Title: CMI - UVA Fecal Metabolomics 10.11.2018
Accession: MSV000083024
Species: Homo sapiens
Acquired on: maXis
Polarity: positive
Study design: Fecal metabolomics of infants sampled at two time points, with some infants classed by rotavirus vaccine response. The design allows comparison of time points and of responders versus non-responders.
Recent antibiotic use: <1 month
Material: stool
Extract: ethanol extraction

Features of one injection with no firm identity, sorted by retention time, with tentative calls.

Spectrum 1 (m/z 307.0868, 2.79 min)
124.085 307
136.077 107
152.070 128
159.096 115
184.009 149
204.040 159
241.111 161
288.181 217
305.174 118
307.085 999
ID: Tentative composition C13H15N4O3S+. A better scan would help confirm this.

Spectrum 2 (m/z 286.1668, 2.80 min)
82.066 54 C5H8N+
126.054 67
128.070 75 C6H10NO2+ (loss of C8H14O3)
142.087 68 C7H12NO2+ (loss of C7H12O3)
144.068 159
172.062 999 C7H10NO4+ (loss of C7H14O)
173.064 138
240.159 130 C13H22NO3+ (loss of CH2O2)
242.175 59 C13H24NO3+ (loss of CO2)
267.177 52
ID: Ion C14H24NO5+, likely [M+H]+ of C14H23NO5; structure open. A better scan would help confirm this. (p = 0.74)

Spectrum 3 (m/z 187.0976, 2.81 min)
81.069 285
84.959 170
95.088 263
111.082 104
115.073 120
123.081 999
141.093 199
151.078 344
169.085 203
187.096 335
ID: Ion formula C9H15O4+; adduct and structure open. A better scan would help confirm this.

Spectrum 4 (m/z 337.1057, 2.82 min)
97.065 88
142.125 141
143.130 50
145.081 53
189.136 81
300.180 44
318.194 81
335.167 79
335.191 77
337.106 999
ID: Ion formula C18H18NaO5+; adduct and structure open. This ion alone may not settle the call.

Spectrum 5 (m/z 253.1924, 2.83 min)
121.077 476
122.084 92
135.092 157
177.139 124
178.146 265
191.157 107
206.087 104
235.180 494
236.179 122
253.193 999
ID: Tentative composition C14H25N2O2+.

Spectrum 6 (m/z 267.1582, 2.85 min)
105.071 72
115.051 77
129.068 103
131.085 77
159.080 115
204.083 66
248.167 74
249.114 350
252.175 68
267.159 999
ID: Tentative composition C15H23O4+. A better scan would help confirm this.

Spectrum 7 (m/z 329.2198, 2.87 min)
131.049 77 C9H7O+ (loss of C6H22N4O3)
133.066 157 C9H9O+ (loss of C6H20N4O3)
137.061 413 C8H9O2+ (loss of C7H20N4O2)
149.061 238 C9H9O2+ (loss of C6H20N4O2)
155.108 205 C9H15O2+ (loss of C6H14N4O2)
158.095 77
163.076 244 C10H11O2+ (loss of C5H18N4O2)
175.120 121 C6H15N4O2+ (loss of C9H14O2)
327.228 101
329.220 999 C15H29N4O4+ (precursor)
ID: Ion C15H29N4O4+, likely [M+H]+ of C15H28N4O4; structure open. Class: Carboxylic acids and derivatives. (p = 0.85)

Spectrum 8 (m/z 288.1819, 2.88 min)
95.083 136
116.072 229 C5H10NO2+ (loss of C9H16O3)
128.072 112 C6H10NO2+ (loss of C8H16O3)
154.125 215 C9H16NO+ (loss of C5H10O4)
172.135 591 C9H18NO2+ (loss of C5H8O3)
173.134 114 C13H17+ (loss of CH9NO5)
174.078 106 C7H12NO4+ (loss of C7H14O)
181.049 97
228.158 179
288.182 999 C14H26NO5+ (precursor)
ID: Ion C14H26NO5+, likely [M+H]+ of C14H25NO5; structure open. (p = 0.77).
Ranked candidates for C14H25NO5 [M+H]+: CCOC(=O)OC(C)OC(=O)CC1(CN)CCCCC1, p=0.14; not listed, p=0.86
